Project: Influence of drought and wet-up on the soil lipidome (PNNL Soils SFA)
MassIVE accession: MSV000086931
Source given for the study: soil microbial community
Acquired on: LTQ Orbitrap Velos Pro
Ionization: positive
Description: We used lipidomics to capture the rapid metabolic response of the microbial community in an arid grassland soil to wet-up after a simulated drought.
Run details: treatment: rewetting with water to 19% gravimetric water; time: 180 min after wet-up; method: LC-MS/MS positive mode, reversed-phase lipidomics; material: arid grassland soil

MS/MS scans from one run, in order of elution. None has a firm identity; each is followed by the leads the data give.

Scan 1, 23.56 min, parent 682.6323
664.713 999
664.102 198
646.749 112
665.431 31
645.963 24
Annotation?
Best ion formula, uncertain: C42H84NO5+. Some main peaks are unassigned, so the spectrum may be mixed.

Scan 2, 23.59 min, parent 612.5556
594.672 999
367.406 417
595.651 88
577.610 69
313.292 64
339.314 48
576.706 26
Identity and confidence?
Likely inorganic or metal-containing ion. This scan alone may not settle the call.

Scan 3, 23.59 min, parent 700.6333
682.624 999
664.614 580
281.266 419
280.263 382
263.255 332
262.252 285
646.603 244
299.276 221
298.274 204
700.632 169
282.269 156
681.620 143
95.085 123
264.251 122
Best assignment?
Best ion formula, uncertain: C42H84NO6+. The selected precursor is its M+2 isotope peak.

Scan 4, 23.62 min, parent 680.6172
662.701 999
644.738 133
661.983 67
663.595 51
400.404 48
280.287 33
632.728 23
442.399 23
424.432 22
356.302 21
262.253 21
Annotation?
Likely inorganic or metal-containing ion.

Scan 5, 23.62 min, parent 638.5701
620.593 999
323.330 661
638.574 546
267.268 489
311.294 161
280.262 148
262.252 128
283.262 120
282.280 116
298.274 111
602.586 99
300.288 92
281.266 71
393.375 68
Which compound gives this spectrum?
No formula scored well. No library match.

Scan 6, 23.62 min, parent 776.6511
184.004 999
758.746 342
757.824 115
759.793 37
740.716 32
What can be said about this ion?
Best ion formula, uncertain: C44H91NO7P+. This scan alone may not settle the call.

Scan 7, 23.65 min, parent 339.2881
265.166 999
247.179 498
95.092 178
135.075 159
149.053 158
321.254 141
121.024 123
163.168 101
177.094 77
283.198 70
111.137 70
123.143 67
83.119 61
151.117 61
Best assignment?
Composition C21H39O3+; not identified further. This scan alone may not settle the call. Some main peaks are unassigned, so the spectrum may be mixed.

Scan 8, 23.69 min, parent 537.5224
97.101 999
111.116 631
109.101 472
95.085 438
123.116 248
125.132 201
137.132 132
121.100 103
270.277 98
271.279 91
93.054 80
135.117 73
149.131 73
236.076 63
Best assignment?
C35H69O3+; most likely C35H68O3 as [M+H]+. No structure assigned.
Assigned peaks: 137.132 = C10H17+; 135.117 = C10H15+; 125.132 = C9H17+; 123.116 = C9H15+; 121.100 = C9H13+; 111.116 = C8H15+; 109.101 = C8H13+; 97.101 = C7H13+; 95.085 = C7H11+; 93.054 = C3H9O3+

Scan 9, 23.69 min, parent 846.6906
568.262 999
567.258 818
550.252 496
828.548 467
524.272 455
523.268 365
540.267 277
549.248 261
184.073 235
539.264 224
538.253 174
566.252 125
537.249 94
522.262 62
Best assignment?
Best ion formula, uncertain: C48H97NO8P+. Some main peaks are unassigned, so the spectrum may be mixed.

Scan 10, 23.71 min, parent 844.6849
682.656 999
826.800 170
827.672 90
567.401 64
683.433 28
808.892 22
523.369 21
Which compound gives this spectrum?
Composition C48H94NO10+; not identified further. This scan alone may not settle the call.

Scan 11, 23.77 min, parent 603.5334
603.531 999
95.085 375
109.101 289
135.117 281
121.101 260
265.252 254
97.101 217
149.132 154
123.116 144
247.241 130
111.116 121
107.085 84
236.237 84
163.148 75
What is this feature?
C39H71O4+; most likely C39H72O5 as [M+H-H2O]+. No structure assigned. Class: Glycerolipids.
Assigned peaks: 603.531 = precursor; 265.252 = C18H33O+; 247.241 = C18H31+; 163.148 = C12H19+; 149.132 = C11H17+; 135.117 = C10H15+; 123.116 = C9H15+; 121.101 = C9H13+; 111.116 = C8H15+; 109.101 = C8H13+; 107.085 = C8H11+; 97.101 = C7H13+; 95.085 = C7H11+

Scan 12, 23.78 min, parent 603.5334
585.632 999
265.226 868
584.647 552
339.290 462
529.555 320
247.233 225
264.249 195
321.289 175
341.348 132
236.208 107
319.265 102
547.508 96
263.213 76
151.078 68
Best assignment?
Best ion formula, uncertain: C39H71O4+.

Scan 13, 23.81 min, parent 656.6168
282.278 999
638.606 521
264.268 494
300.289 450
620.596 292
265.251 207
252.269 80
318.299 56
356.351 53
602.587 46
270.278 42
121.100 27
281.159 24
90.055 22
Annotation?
Tentatively the lipid Cer 40:0;O4 (C40H81NO5, [M+H]+).
Assigned peaks: 638.606 = C40H80NO4+ loss of H2O; 620.596 = C40H78NO3+ loss of 2 H2O; 602.587 = C40H76NO2+ loss of 3 H2O; 356.351 = C22H46NO2+; 318.299 = C18H40NO3+; 300.289 = C18H38NO2+; 282.278 = C18H36NO+; 270.278 = C17H36NO+; 265.251 = C18H33O+; 264.268 = C18H34N+; 252.269 = C17H34N+

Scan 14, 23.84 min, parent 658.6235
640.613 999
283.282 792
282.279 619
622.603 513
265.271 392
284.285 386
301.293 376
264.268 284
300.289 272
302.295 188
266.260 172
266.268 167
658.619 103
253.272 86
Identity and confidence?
Best ion formula, uncertain: C40H82NO5+. The selected precursor is its M+2 isotope peak.

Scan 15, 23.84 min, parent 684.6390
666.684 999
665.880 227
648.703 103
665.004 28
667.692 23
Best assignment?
Best ion formula, uncertain: C42H84NO5+. The selected precursor is its M+2 isotope peak.

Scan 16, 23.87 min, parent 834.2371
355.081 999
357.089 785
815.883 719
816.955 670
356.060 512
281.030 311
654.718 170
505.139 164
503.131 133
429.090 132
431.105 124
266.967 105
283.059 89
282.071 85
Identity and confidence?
Likely siloxane background ion. This scan alone may not settle the call.

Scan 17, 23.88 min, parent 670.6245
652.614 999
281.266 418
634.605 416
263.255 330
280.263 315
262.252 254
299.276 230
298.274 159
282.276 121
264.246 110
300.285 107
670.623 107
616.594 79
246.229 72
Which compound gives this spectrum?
Best ion formula, uncertain: C41H82NO5+. The selected precursor is its M+2 isotope peak.

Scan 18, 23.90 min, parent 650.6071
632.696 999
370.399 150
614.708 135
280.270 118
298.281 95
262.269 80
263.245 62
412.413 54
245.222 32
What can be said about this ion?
Composition C41H80NO4+; not identified further. This scan alone may not settle the call. Some main peaks are unassigned, so the spectrum may be mixed.

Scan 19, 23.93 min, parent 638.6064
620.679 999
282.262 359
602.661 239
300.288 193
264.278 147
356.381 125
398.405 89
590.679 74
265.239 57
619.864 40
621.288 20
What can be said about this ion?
Best ion formula, uncertain: C40H80NO4+. Some main peaks are unassigned, so the spectrum may be mixed.

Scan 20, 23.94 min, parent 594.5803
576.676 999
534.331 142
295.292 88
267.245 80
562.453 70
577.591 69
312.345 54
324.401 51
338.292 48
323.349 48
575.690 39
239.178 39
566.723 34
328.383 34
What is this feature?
Best ion formula, uncertain: C38H76NO3+. This scan alone may not settle the call.

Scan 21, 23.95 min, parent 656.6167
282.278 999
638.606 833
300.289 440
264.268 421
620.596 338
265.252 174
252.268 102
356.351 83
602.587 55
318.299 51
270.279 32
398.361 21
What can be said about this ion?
Tentatively the lipid Cer 40:0;O4 (C40H81NO5, [M+H]+).
Assigned peaks: 638.606 = C40H80NO4+ loss of H2O; 620.596 = C40H78NO3+ loss of 2 H2O; 602.587 = C40H76NO2+ loss of 3 H2O; 356.351 = C22H46NO2+; 318.299 = C18H40NO3+; 300.289 = C18H38NO2+; 282.278 = C18H36NO+; 265.252 = C18H33O+; 264.268 = C18H34N+; 252.268 = C17H34N+

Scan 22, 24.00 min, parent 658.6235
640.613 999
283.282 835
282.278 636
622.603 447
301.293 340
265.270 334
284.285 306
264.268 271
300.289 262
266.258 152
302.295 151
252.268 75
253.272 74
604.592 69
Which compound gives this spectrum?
Best ion formula, uncertain: C40H82NO5+. The selected precursor is its M+2 isotope peak.

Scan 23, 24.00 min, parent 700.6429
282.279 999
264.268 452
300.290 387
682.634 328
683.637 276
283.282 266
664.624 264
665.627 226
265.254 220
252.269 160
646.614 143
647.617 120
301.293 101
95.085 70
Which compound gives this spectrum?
C42H86NO6+; most likely C42H85NO6 as [M+H]+. No structure assigned. Class: Sphingolipids.
Assigned peaks: 682.634 = C42H84NO5+ loss of H2O; 664.624 = C42H82NO4+ loss of 2 H2O; 646.614 = C42H80NO3+ loss of 3 H2O; 300.290 = C18H38NO2+; 282.279 = C18H36NO+; 264.268 = C18H34N+; 252.269 = C17H34N+; 95.085 = C7H11+

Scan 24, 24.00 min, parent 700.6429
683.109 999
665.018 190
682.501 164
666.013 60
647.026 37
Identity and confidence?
Composition C42H86NO6+; not identified further. This scan alone may not settle the call. Some main peaks are unassigned, so the spectrum may be mixed.

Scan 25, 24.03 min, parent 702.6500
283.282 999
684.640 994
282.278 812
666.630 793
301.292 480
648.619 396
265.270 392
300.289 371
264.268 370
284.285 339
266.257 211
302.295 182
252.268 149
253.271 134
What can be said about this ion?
Composition C42H86NO6+; not identified further. The selected precursor is its M+2 isotope peak.

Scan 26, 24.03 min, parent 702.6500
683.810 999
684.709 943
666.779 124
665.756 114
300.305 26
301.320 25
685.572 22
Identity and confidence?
Best ion formula, uncertain: C42H86NO6+. The selected precursor is its M+2 isotope peak.

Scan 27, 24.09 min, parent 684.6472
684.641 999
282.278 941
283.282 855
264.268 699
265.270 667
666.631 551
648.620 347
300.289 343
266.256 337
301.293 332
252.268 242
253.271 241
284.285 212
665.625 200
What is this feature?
No formula scored well. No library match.

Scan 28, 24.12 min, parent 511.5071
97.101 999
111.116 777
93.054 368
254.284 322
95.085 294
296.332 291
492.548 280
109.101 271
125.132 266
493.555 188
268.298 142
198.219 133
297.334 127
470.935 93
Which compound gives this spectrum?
Tentatively the lipid MG O-30:1 (C33H66O3, [M+H]+).
Assigned peaks: 125.132 = C9H17+; 111.116 = C8H15+; 109.101 = C8H13+; 97.101 = C7H13+; 95.085 = C7H11+; 93.054 = C3H9O3+

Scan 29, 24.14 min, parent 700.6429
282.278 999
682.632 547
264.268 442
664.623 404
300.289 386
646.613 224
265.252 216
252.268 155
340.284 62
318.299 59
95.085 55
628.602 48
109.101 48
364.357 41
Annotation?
C42H86NO6+; most likely C42H85NO6 as [M+H]+. No structure assigned. Class: Sphingolipids.
Assigned peaks: 682.632 = C42H84NO5+ loss of H2O; 664.623 = C42H82NO4+ loss of 2 H2O; 646.613 = C42H80NO3+ loss of 3 H2O; 628.602 = C42H78NO2+ loss of H8O4; 364.357 = C24H46NO+; 340.284 = C20H38NO3+; 318.299 = C18H40NO3+; 300.289 = C18H38NO2+; 282.278 = C18H36NO+; 265.252 = C18H33O+; 264.268 = C18H34N+; 252.268 = C17H34N+; 109.101 = C8H13+; 95.085 = C7H11+
